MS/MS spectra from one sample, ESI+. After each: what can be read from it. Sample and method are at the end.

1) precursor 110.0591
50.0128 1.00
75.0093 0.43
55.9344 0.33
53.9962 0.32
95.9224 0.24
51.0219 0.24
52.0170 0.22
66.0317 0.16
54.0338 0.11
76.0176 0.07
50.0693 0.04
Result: Ion C6H8NO+, likely [M+H]+ of C6H7NO; structure open. Much of the strong signal is not assigned to this ion. Eluted at 23 s.

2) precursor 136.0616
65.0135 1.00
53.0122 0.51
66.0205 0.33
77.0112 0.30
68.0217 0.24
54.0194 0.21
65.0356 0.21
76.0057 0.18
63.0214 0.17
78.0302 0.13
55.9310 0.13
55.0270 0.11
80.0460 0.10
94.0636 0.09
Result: Composition C5H6N5+; not identified further. This scan alone may not settle the call. Estimated probability 0.97. Eluted at 24 s.
Peaks:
53.0122 C2HN2+
65.0135 C3HN2+

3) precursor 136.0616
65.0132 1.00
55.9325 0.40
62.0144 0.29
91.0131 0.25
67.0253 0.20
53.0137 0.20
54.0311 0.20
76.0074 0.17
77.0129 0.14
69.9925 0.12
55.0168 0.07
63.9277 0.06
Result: Composition C5H6N5+; not identified further. Eluted at 25 s.

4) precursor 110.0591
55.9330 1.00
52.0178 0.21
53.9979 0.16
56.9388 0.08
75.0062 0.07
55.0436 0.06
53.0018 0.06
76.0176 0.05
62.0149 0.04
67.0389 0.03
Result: Composition C6H8NO+; not identified further. This scan alone may not settle the call. Much of the strong signal is not assigned to this ion. Eluted at 27 s.

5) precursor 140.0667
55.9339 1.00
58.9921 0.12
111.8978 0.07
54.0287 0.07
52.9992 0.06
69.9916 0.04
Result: Composition C5H11NNaO2+; not identified further. This ion alone may not settle the call. Much of the strong signal is not assigned to this ion. Eluted at 28 s.

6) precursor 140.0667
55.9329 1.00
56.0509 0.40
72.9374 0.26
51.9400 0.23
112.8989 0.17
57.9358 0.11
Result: Reads as inorganic or metal-containing ion. Estimated probability 0.80. Eluted at 29 s.

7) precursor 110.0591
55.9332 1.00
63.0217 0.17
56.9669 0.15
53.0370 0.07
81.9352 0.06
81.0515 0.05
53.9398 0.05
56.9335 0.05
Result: Best ion formula, uncertain: C6H8NO+. Much of the strong signal is not assigned to this ion. Eluted at 29 s.

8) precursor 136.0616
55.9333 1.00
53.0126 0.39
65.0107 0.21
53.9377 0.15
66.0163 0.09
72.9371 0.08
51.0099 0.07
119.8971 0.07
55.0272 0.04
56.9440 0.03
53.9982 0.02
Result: Composition C5H6N5+; not identified further. This scan alone may not settle the call. Much of the strong signal is not assigned to this ion. Eluted at 30 s.

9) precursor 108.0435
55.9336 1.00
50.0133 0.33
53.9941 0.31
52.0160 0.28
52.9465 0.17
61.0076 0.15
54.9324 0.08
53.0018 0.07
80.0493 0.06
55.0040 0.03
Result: Composition C6H6NO+; not identified further. This scan alone may not settle the call. Much of the strong signal is not assigned to this ion. Eluted at 30 s.

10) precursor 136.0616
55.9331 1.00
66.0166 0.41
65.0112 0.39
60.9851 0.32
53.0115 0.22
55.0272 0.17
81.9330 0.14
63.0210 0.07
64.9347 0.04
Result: Composition C5H6N5+; not identified further. This scan alone may not settle the call. Much of the strong signal is not assigned to this ion. Eluted at 30 s.

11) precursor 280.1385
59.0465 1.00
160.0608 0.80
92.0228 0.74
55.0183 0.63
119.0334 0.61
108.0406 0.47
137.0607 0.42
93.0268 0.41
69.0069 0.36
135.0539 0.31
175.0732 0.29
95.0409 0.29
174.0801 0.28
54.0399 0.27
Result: Fragments with one fitting formula: 69.0069 C2HN2O+, 55.0183 C3H3O+. Ranked ion formulas (unconfirmed): C12H18N5O3+, score 0.22. Eluted at 32 s.

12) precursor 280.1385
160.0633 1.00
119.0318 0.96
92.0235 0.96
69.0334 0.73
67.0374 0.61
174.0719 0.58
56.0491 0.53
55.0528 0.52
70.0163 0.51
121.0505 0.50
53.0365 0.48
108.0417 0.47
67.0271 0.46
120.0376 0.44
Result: Fragments with one fitting formula: 56.0491 C3H6N+, 55.0528 C4H7+. Eluted at 32 s.

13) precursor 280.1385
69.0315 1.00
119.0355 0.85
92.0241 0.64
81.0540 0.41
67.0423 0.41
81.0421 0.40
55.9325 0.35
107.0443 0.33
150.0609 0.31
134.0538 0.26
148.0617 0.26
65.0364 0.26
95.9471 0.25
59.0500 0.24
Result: Fragments with one fitting formula: 59.0500 C3H7O+. Eluted at 33 s.

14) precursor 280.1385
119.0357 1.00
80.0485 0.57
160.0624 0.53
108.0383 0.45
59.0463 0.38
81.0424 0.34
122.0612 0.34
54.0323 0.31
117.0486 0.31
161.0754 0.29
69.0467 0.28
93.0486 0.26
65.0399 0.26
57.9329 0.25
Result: Fragments with one fitting formula: 65.0399 C5H5+, 54.0323 C3H4N+. Eluted at 33 s.

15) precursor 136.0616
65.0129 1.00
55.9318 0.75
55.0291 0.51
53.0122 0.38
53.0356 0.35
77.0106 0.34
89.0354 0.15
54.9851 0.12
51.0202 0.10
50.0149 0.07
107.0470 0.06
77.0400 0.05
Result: Composition C5H6N5+; not identified further. This scan alone may not settle the call. Estimated probability 0.98. Eluted at 34 s.
Peaks:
53.0122 C2HN2+
55.0291 C2H3N2+
65.0129 C3HN2+

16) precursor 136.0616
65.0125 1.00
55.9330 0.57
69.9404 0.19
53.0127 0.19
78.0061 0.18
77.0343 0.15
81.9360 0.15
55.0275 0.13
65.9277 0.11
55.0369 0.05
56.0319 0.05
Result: Composition C5H6N5+; not identified further. This scan alone may not settle the call. Much of the strong signal is not assigned to this ion. Eluted at 34 s.

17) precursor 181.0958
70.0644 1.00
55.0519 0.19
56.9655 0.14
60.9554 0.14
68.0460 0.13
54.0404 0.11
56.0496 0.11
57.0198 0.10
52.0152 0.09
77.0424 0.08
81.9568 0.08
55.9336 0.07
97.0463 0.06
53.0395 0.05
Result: Composition C9H13N2O2+; not identified further. This scan alone may not settle the call. Estimated probability 0.97. Eluted at 37 s.
Peaks:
53.0395 C4H5+
56.0496 C3H6N+
70.0644 C4H8N+

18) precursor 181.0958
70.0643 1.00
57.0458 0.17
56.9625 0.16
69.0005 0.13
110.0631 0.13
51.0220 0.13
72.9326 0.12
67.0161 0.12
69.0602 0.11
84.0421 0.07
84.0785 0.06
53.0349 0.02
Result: Composition C9H13N2O2+; not identified further. This scan alone may not settle the call. Estimated probability 0.97. Eluted at 37 s.
Peaks:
51.0220 C4H3+
57.0458 C2H5N2+
67.0161 C4H3O+
70.0643 C4H8N+

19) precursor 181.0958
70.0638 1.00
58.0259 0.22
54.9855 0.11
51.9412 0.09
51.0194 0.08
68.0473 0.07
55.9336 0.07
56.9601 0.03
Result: Composition C9H13N2O2+; not identified further. This scan alone may not settle the call. Estimated probability 0.97. Eluted at 38 s.
Peaks:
70.0638 C4H8N+

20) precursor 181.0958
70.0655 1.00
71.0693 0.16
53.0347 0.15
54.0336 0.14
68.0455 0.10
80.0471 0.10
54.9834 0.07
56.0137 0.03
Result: Composition C9H13N2O2+; not identified further. This scan alone may not settle the call. Estimated probability 0.96. Eluted at 39 s.
Peaks:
54.0336 C3H4N+
70.0655 C4H8N+

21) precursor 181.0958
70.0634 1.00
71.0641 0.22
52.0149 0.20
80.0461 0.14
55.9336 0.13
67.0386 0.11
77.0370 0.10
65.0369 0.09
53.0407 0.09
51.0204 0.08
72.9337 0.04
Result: Composition C9H13N2O2+; not identified further. This scan alone may not settle the call. Estimated probability 0.97. Eluted at 40 s.
Peaks:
65.0369 C5H5+
70.0634 C4H8N+
77.0370 C6H5+

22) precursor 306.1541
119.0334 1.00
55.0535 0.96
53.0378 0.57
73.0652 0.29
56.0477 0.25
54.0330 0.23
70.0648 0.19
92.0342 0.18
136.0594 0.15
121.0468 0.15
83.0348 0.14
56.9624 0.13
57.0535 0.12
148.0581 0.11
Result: Fragments with one fitting formula: 70.0648 C4H8N+, 56.0477 C3H6N+, 55.0535 C4H7+, 54.0330 C3H4N+. Possible markers: 70.0648 (proline immonium). Eluted at 40 s.

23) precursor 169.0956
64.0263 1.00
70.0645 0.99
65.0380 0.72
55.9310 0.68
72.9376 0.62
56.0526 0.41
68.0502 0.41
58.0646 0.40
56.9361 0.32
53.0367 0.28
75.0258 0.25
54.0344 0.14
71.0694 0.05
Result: Ion C8H13N2O2+, likely [M+H]+ of C8H12N2O2; structure open. This scan alone may not settle the call. Estimated probability 0.88. Eluted at 40 s.
Peaks:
54.0344 C3H4N+
58.0646 C3H8N+
65.0380 C5H5+
68.0502 C4H6N+
70.0645 C4H8N+

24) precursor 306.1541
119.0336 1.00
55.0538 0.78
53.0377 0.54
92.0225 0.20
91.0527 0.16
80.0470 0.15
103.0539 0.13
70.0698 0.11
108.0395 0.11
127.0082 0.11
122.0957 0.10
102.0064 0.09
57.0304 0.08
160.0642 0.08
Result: Best ion formula, uncertain: C14H20N5O3+. Estimated probability 0.57. Eluted at 42 s.
Chance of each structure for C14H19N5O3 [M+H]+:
20% OCC1OC(n2cnc3c(NCC4CC4)ncnc32)CC1O
80% not listed
Peaks:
53.0377 C4H5+
55.0538 C4H7+
91.0527 C7H7+
92.0225 C4H2N3+
103.0539 C8H7+
119.0336 C5H3N4+
122.0957 C8H12N+

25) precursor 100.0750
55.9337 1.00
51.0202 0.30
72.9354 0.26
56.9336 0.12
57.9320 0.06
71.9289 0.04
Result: Best ion formula, uncertain: C5H10NO+. Much of the strong signal is not assigned to this ion. Eluted at 46 s.

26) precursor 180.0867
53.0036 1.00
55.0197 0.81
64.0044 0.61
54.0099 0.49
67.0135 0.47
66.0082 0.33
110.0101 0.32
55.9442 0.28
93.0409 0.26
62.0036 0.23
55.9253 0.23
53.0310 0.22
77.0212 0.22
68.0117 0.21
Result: Ion C7H10N5O+, likely [M+H]+ of C7H9N5O; structure open. This scan alone may not settle the call. Estimated probability 0.78. Eluted at 51 s.
Chance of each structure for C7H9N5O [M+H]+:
10% CN(C)c1nc2nc[nH]c2c(=O)[nH]1
90% not listed
Peaks:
53.0036 C3HO+
62.0036 C4N+

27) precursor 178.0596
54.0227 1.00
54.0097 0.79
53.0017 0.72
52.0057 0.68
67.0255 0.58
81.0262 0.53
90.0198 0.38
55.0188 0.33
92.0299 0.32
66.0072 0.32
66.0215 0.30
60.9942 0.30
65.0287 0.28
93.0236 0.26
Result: Best ion formula, uncertain: C8H8N3O2+. This scan alone may not settle the call. Estimated probability 0.73. Eluted at 53 s.
Peaks:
53.0017 C3HO+
55.0188 C3H3O+

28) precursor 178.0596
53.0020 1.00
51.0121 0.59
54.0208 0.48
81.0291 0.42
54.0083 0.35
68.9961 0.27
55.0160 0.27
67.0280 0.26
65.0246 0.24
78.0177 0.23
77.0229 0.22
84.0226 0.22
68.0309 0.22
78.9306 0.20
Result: Best ion formula, uncertain: C8H8N3O2+. This scan alone may not settle the call. Estimated probability 0.72. Eluted at 53 s.
Peaks:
53.0020 C3HO+
67.0280 C3H3N2+
68.9961 C3HO2+

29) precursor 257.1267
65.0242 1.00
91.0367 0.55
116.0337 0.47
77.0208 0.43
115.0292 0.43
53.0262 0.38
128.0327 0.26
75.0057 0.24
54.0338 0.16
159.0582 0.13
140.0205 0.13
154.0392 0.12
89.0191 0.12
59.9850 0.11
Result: Composition C15H17N2O2+; not identified further. This scan alone may not settle the call. Much of the strong signal is not assigned to this ion. Eluted at 53 s.

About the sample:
Species: Antarctic bacteria
Instrument: Agilent QTOF
Run details: medium: M2; treatment: lipopolysaccharide (LPS)
Study: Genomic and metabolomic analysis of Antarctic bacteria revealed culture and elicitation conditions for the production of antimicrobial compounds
Tags: Metabolome, Antarctic, Bacteria
MassIVE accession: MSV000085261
